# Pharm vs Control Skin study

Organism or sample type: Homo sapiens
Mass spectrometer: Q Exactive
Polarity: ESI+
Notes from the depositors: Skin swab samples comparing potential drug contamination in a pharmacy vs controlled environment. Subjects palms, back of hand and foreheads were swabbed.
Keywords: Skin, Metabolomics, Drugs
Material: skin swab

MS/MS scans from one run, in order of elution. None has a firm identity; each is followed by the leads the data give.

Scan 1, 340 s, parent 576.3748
57.0704	19	C4H9+
97.1015	39	C7H13+
107.0857	14	C8H11+
125.0963	62	C8H13O+
171.1017	14	C9H15O3+
189.1124	48	C9H17O4+
227.1280	100	C12H19O4+
371.2436	48	C20H35O6+
397.2247	21
415.2335	23	C21H35O8+ loss of C8H19NO2
Interpretation: Tentative composition C29H54NO10+.

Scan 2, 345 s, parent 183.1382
95.0492	47	C6H7O+ loss of C5H12O
95.0858	38	C7H11+ loss of C4H8O2
113.9639	100
123.0440	55
123.0806	80	C8H11O+ loss of C3H8O
125.0598	45	C7H9O2+ loss of C4H10
137.0966	34	C9H13O+ loss of C2H6O
141.9588	32
165.0913	37
183.1382	41	C11H19O2+ precursor
Interpretation: Ion C11H19O2+, likely [M+H]+ of C11H18O2; structure open. Confidence 0.75.

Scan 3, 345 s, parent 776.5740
57.0705	30	C4H9+
71.0859	17	C5H11+
85.1015	28	C6H13+
87.0443	13	C4H7O2+
89.0599	100	C4H9O2+
91.8923	14
133.0863	47	C6H13O3+
177.1107	9
220.9873	9
343.6866	10
Interpretation: Ion C38H82NO14+, likely [M+NH4]+ of C38H78O14; structure open. Confidence 0.90.
Candidates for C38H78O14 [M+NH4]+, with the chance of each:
CCCCCCCCCCCCOCCOCCOCCOCCOCCOCCOCCOCCOCCOCCOCCOCCOCCO (0.47)
other (0.53)

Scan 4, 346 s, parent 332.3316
58.0657	4	C3H8N+
91.0543	3
91.8907	5
119.0856	100	C9H11+
149.0600	8
212.2371	16	C14H30N+ loss of C9H12
332.3314	46	C23H42N+ precursor
Interpretation: [M]+ of C23H42N; probably dodecyl-[(4-ethylphenyl)methyl]-dimethylazanium, CCCCCCCCCCCC[N+](C)(C)Cc1ccc(CC)cc1 or a near isomer. Confidence 0.72.
Candidates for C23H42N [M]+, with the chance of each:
dodecyl-[(4-ethylphenyl)methyl]-dimethylazanium, CCCCCCCCCCCC[N+](C)(C)Cc1ccc(CC)cc1 (0.72)
other (0.28)

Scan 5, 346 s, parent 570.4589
57.0704	40	C4H9+
69.0704	6	C5H9+
71.0826	6
71.0859	35	C5H11+
85.1014	23	C6H13+
87.0443	7	C4H7O2+
89.0599	100	C4H9O2+
91.8933	8
133.0861	45	C6H13O3+
177.1123	13	C8H17O4+
Interpretation: [M+NH4]+ of C29H60O9; a weak lead is CCCCCCCCCCCCCOCCOCCOCCOCCOCCOCCOCCOCCO or something close to it. Confidence 0.52.
Candidates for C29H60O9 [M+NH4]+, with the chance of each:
CCCCCCCCCCCCCOCCOCCOCCOCCOCCOCCOCCOCCO (0.52)
CC(C)CCCCCCCCCCOCCOCCOCCOCCOCCOCCOCCOCCO (0.05)
CCCCCCCCCCCC(C)OCCOCCOCCOCCOCCOCCOCCOCCO (0.04)
other (0.39)

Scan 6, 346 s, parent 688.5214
57.0704	26	C4H9+
71.0859	22	C5H11+
73.0652	9	C4H9O+
85.1014	17	C6H13+
87.0443	9	C4H7O2+
89.0599	100	C4H9O2+
117.0912	8	C6H13O2+
133.0861	41	C6H13O3+
177.1123	11	C8H17O4+
257.2480	3
Interpretation: [M+NH4]+ of C34H70O12; a weak lead is CCCCCCCCCCCCOCCOCCOCCOCCOCCOCCOCCOCCOCCOCCOCCO or something close to it. Confidence 0.57.
Candidates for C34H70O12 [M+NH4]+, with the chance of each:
CCCCCCCCCCCCOCCOCCOCCOCCOCCOCCOCCOCCOCCOCCOCCO (0.57)
other (0.43)

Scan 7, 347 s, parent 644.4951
57.0704	29	C4H9+
71.0859	23	C5H11+
73.0652	8	C4H9O+
85.1014	18	C6H13+
87.0442	7	C4H7O2+
89.0599	100	C4H9O2+
97.1014	4	C7H13+
117.0912	8	C6H13O2+
133.0861	44	C6H13O3+
177.1124	11	C8H17O4+
Interpretation: [M+NH4]+ of C32H66O11; a weak lead is CCCCCCCCCCCCOCCOCCOCCOCCOCCOCCOCCOCCOCCOCCO or something close to it. Likely class: Organooxygen compounds. Confidence 0.54.
Candidates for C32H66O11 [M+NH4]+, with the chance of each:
CCCCCCCCCCCCOCCOCCOCCOCCOCCOCCOCCOCCOCCOCCO (0.54)
other (0.46)

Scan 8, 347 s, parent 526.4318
57.0704	42	C4H9+
71.0859	45	C5H11+
78.0979	8
78.1021	8
85.1014	28	C6H13+
89.0599	100
97.1014	12	C7H13+
133.0862	55
177.1121	22
327.2011	9	C14H31O8+ loss of C13H29N
Interpretation: [M+NH4]+ of C27H56O8; a weak lead is CCCCCCCCCCCCCOCCOCCOCCOCCOCCOCCOCCO or something close to it. Confidence 0.68.
Candidates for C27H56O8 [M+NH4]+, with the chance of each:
CCCCCCCCCCCCCOCCOCCOCCOCCOCCOCCOCCO (0.68)
CC(C)CCCCCCCCCCOCCOCCOCCOCCOCCOCCOCCO (0.04)
other (0.28)

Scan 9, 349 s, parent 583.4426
57.0704	31	C4H9+
71.0859	23	C5H11+
73.0652	8	C4H9O+
85.1014	17	C6H13+
87.0442	7	C4H7O2+
89.0599	100	C4H9O2+
97.1013	4
117.0913	5	C6H13O2+
133.0861	38	C6H13O3+
177.1125	10	C8H17O4+
Interpretation: [M+H]+ of C30H62O10; probably Polidocanol, CCCCCCCCCCCCOCCOCCOCCOCCOCCOCCOCCOCCOCCO or a near isomer. Likely class: Organooxygen compounds. Confidence 0.87.
Candidates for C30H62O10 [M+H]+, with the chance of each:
Polidocanol, CCCCCCCCCCCCOCCOCCOCCOCCOCCOCCOCCOCCOCCO (0.87)
other (0.13)

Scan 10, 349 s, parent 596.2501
105.0336	45	C7H5O+
149.0599	100	C9H9O2+
163.0755	98	C10H11O2+
193.0861	16	C11H13O3+
Interpretation: Ion C32H38NO10+, likely [M+NH4]+ of C32H34O10; structure open. Confidence 0.89.

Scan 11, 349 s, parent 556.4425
57.0704	27	C4H9+
71.0859	24	C5H11+
73.0651	7	C4H9O+
85.1014	17	C6H13+
87.0442	5	C4H7O2+
89.0599	100	C4H9O2+
117.0911	6	C6H13O2+
133.0861	40	C6H13O3+
177.1124	10	C8H17O4+
257.2477	4
Interpretation: [M+NH4]+ of C28H58O9; probably Octaethylene glycol monododecyl ether, CCCCCCCCCCCCOCCOCCOCCOCCOCCOCCOCCOCCO or a near isomer. Confidence 0.74.
Candidates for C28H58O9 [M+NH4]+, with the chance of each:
Octaethylene glycol monododecyl ether, CCCCCCCCCCCCOCCOCCOCCOCCOCCOCCOCCOCCO (0.74)
other (0.26)

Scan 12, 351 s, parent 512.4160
57.0704	27	C4H9+
71.0859	24	C5H11+
73.0651	7	C4H9O+
85.1014	17	C6H13+
89.0599	100	C4H9O2+
97.1012	4
117.0911	4
133.0860	39	C6H13O3+
177.1123	8	C8H17O4+
327.2016	3
Interpretation: [M+NH4]+ of C26H54O8; a weak lead is Dodecylheptaglycol, CCCCCCCCCCCCOCCOCCOCCOCCOCCOCCOCCO or something close to it. Confidence 0.54.
Candidates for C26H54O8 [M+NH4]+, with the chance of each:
Dodecylheptaglycol, CCCCCCCCCCCCOCCOCCOCCOCCOCCOCCOCCO (0.54)
other (0.46)

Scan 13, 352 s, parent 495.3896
57.0704	31	C4H9+
71.0859	26	C5H11+
73.0651	6	C4H9O+
85.1014	19	C6H13+
89.0599	100	C4H9O2+
97.1014	4
117.0911	4
133.0860	42	C6H13O3+
177.1122	6	C8H17O4+
Interpretation: [M+H]+ of C26H54O8; a weak lead is Dodecylheptaglycol, CCCCCCCCCCCCOCCOCCOCCOCCOCCOCCOCCO or something close to it. Confidence 0.51.
Candidates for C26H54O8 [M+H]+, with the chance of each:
Dodecylheptaglycol, CCCCCCCCCCCCOCCOCCOCCOCCOCCOCCOCCO (0.51)
other (0.49)

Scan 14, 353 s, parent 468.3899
57.0704	25	C4H9+
71.0859	23	C5H11+
73.0651	5	C4H9O+
85.1013	17	C6H13+
89.0598	100
133.0860	46
177.1123	12
257.2477	6	C16H33O2+
283.1753	9	C12H27O7+ loss of C12H27N
451.3633	8	C24H51O7+ loss of NH3
Interpretation: [M+NH4]+ of C24H50O7; a weak lead is Hexaethylene glycol monododecyl ether, CCCCCCCCCCCCOCCOCCOCCOCCOCCOCCO or something close to it. Confidence 0.57.
Candidates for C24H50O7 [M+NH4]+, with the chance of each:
Hexaethylene glycol monododecyl ether, CCCCCCCCCCCCOCCOCCOCCOCCOCCOCCO (0.57)
other (0.43)

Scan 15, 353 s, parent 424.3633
57.0704	26	C4H9+
71.0859	24	C5H11+
73.0651	5	C4H9O+
85.1014	17	C6H13+
89.0598	100
97.1013	3
133.0860	40
177.1124	7
239.1491	9	C10H23O6+ loss of C12H27N
407.3371	11	C22H47O6+ loss of NH3
Interpretation: [M+NH4]+ of C22H46O6; a weak lead is Laureth-5, CCCCCCCCCCCCOCCOCCOCCOCCOCCO or something close to it. Likely class: Organooxygen compounds. Confidence 0.69.
Candidates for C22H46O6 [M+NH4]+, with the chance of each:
Laureth-5, CCCCCCCCCCCCOCCOCCOCCOCCOCCO (0.69)
CCCCCC(C)CCCCCOCCOCCOCCOCCOCCO (0.07)
CCCCCCCCC(C)CCOCCOCCOCCOCCOCCO (0.06)
CCCCCCC(C)CCCCOCCOCCOCCOCCOCCO (0.03)
other (0.15)

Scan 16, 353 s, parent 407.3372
57.0704	31	C4H9+
69.0703	3
71.0859	27	C5H11+
73.0651	4
85.1014	18	C6H13+
89.0599	100
97.1014	3
133.0861	35
177.1122	4
239.1489	5	C10H23O6+ loss of C12H24
Interpretation: Ion C22H47O6+, likely [M+H]+ of C22H46O6; structure open. Confidence 0.97.
Candidates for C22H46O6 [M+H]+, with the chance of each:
Laureth-5, CCCCCCCCCCCCOCCOCCOCCOCCOCCO (0.30)
other (0.70)

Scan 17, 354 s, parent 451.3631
57.0704	30	C4H9+
71.0859	25	C5H11+
73.0653	6	C4H9O+
85.1014	17	C6H13+
89.0599	100
97.1013	4
133.0860	40
177.1127	7
Interpretation: [M+H]+ of C24H50O7; a weak lead is Hexaethylene glycol monododecyl ether, CCCCCCCCCCCCOCCOCCOCCOCCOCCOCCO or something close to it. Confidence 0.56.
Candidates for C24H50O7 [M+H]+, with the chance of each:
Hexaethylene glycol monododecyl ether, CCCCCCCCCCCCOCCOCCOCCOCCOCCOCCO (0.56)
other (0.44)

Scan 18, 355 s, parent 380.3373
57.0704	25	C4H9+
71.0859	23	C5H11+
85.1014	17	C6H13+
89.0598	100
107.0704	5	C4H11O3+
133.0860	35
151.0966	5	C6H15O4+
177.1123	7
195.1229	23	C8H19O5+ loss of C12H27N
363.3109	25	C20H43O5+ loss of NH3
Interpretation: [M+NH4]+ of C20H42O5; probably 3,6,9,12-Tetraoxatetracosan-1-ol, CCCCCCCCCCCCOCCOCCOCCOCCO or a near isomer. Confidence 0.80.
Candidates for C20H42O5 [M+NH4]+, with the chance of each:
3,6,9,12-Tetraoxatetracosan-1-ol, CCCCCCCCCCCCOCCOCCOCCOCCO (0.80)
2-[2-[2-[2-(5-methylundecoxy)ethoxy]ethoxy]ethoxy]ethanol, CCCCCCC(C)CCCCOCCOCCOCCOCCO (0.05)
other (0.15)

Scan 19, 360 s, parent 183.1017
95.0491	31	C6H7O+ loss of C4H8O2
95.0855	33	C7H11+ loss of C3H4O3
113.9639	100
123.0443	34	C7H7O2+ loss of C3H8O
123.0807	60	C8H11O+ loss of C2H4O2
125.0597	26	C7H9O2+ loss of C3H6O
131.9743	28
137.0963	21	C9H13O+ loss of CH2O2
141.9587	17
165.0912	25	C10H13O2+ loss of H2O
Interpretation: Ion C10H15O3+, likely [M+H]+ of C10H14O3; structure open. Confidence 0.80.

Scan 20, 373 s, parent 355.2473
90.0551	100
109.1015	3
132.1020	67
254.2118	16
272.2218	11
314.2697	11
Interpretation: Tentative composition C20H35O5+. Another ion of the same compound would help confirm this. Some main peaks are unassigned, so the spectrum may be mixed.

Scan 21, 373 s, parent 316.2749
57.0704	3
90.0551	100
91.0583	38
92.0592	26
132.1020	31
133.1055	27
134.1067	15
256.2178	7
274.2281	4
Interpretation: By mass alone: 90.0551 C3H8NO2+.

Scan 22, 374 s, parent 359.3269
90.0551	100	C3H8NO2+
132.1020	67	C6H14NO2+
254.2115	18
272.2222	16	C15H30NO3+ loss of C5H13N
314.2697	16	C18H36NO3+ loss of C2H7N
Interpretation: Ion C20H43N2O3+, likely [M+NH4]+ of C20H39NO3; structure open. Likely class: Carboxylic acids and derivatives. Confidence 0.76.

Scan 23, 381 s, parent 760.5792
57.0704	26	C4H9+
71.0859	24	C5H11+
73.0650	10	C4H9O+
85.1015	15	C6H13+
87.0443	11	C4H7O2+
89.0598	100	C4H9O2+
91.8896	8
117.0915	6	C6H13O2+
133.0859	46	C6H13O3+
177.1122	9	C8H17O4+
Interpretation: [M+NH4]+ of C38H78O13; a weak lead is CCCCCCCCCCCCCCOCCOCCOCCOCCOCCOCCOCCOCCOCCOCCOCCOCCO or something close to it. Confidence 0.52.
Candidates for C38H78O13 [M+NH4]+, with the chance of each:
CCCCCCCCCCCCCCOCCOCCOCCOCCOCCOCCOCCOCCOCCOCCOCCOCCO (0.52)
other (0.48)

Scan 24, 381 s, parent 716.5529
57.0705	24	C4H9+
69.0703	4
71.0859	25	C5H11+
73.0651	10	C4H9O+
85.1013	14	C6H13+
87.0442	9	C4H7O2+
89.0598	100	C4H9O2+
117.0911	10	C6H13O2+
133.0860	44	C6H13O3+
177.1128	9	C8H17O4+
Interpretation: [M+NH4]+ of C36H74O12; a weak lead is CCCCCCCCCCCCCCOCCOCCOCCOCCOCCOCCOCCOCCOCCOCCOCCO or something close to it. Confidence 0.57.
Candidates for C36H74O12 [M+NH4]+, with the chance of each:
CCCCCCCCCCCCCCOCCOCCOCCOCCOCCOCCOCCOCCOCCOCCOCCO (0.57)
other (0.43)

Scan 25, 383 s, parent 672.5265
57.0704	19	C4H9+
71.0859	24	C5H11+
73.0652	8	C4H9O+
85.1014	15	C6H13+
87.0442	8	C4H7O2+
89.0599	100	C4H9O2+
97.1014	4	C7H13+
117.0911	8	C6H13O2+
133.0861	47	C6H13O3+
177.1125	12	C8H17O4+
Interpretation: [M+NH4]+ of C34H70O11; a weak lead is CCCCCCCCCCCCCCOCCOCCOCCOCCOCCOCCOCCOCCOCCOCCO or something close to it. Confidence 0.60.
Candidates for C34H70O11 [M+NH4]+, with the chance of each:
CCCCCCCCCCCCCCOCCOCCOCCOCCOCCOCCOCCOCCOCCOCCO (0.60)
other (0.40)

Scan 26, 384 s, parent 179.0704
120.0445	45
133.0649	21	C9H9O+ loss of CH2O2
137.0964	6
138.0551	3
161.0599	100	C10H9O2+ loss of H2O
179.0705	4	C10H11O3+ precursor
Interpretation: [M+H]+ of C10H10O3; a weak lead is 4-Methoxycinnamic acid, COc1ccc(C=CC(=O)O)cc1 or something close to it. Confidence 0.55.
Candidates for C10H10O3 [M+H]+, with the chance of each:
4-Methoxycinnamic acid, COc1ccc(C=CC(=O)O)cc1 (0.16)
3-Methoxycinnamic acid, COc1cccc(C=CC(=O)O)c1 (0.04)
other (0.80)

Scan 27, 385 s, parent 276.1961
57.0706	3
83.0857	18	C6H11+ loss of C11H15NO2
120.0445	100	C7H6NO+ loss of C10H20O
138.0551	59	C7H8NO2+ loss of C10H18
Interpretation: Tentatively Menthyl anthranilate, CC1CCC(C(C)C)C(OC(=O)c2ccccc2N)C1 (C17H25NO2, [M+H]+). Confidence 0.69.
Candidates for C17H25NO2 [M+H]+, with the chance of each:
Menthyl anthranilate, CC1CCC(C(C)C)C(OC(=O)c2ccccc2N)C1 (0.69)
Citronellyl anthranilate, CC(C)=CCCC(C)CCOC(=O)c1ccccc1N (0.15)
other (0.16)

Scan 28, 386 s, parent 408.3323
57.0704	31	C4H9+
71.0859	26	C5H11+
73.0287	79	C3H5O2+
85.1013	20	C6H13+
89.0599	100
107.0704	7	C4H11O3+
133.0857	35
177.1132	6
195.1229	34	C8H19O5+
363.3112	33	C20H43O5+ loss of CH3NO
Interpretation: [M+NH4]+ of C21H42O6; a weak lead is 2-[2-[2-(2-dodecoxyethoxy)ethoxy]ethoxy]ethyl formate, CCCCCCCCCCCCOCCOCCOCCOCCOC=O or something close to it. Confidence 0.70.
Candidates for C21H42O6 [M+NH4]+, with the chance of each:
2-[2-[2-(2-dodecoxyethoxy)ethoxy]ethoxy]ethyl formate, CCCCCCCCCCCCOCCOCCOCCOCCOC=O (0.70)
other (0.30)

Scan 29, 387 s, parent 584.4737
57.0704	24	C4H9+
71.0859	26	C5H11+
73.0652	8	C4H9O+
85.1014	17	C6H13+
87.0442	5	C4H7O2+
89.0599	100	C4H9O2+
97.1014	5	C7H13+
117.0912	6	C6H13O2+
133.0860	45	C6H13O3+
177.1123	10	C8H17O4+
Interpretation: [M+NH4]+ of C30H62O9; a weak lead is CCCCCCCCCCCCCCOCCOCCOCCOCCOCCOCCOCCOCCO or something close to it. Confidence 0.61.
Candidates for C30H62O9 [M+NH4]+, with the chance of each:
CCCCCCCCCCCCCCOCCOCCOCCOCCOCCOCCOCCOCCO (0.61)
other (0.39)

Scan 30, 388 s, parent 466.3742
57.0704	10	C4H9+
71.0858	7	C5H11+
85.1012	5	C6H13+
87.0442	100	C4H7O2+
89.0598	12
91.8932	5
103.0389	10	C4H7O3+
103.0755	11	C5H11O2+
133.0859	3
Interpretation: Tentative composition C24H52NO7+. Confidence 0.64.
Candidates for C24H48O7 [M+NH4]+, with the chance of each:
CCCCCCCCCCCCCCOCCOCCOCCOCCOCC(=O)O (0.26)
CCCCCCCCCCCCOCCOCCOCCOCCOCCOC(C)=O (0.05)
other (0.69)
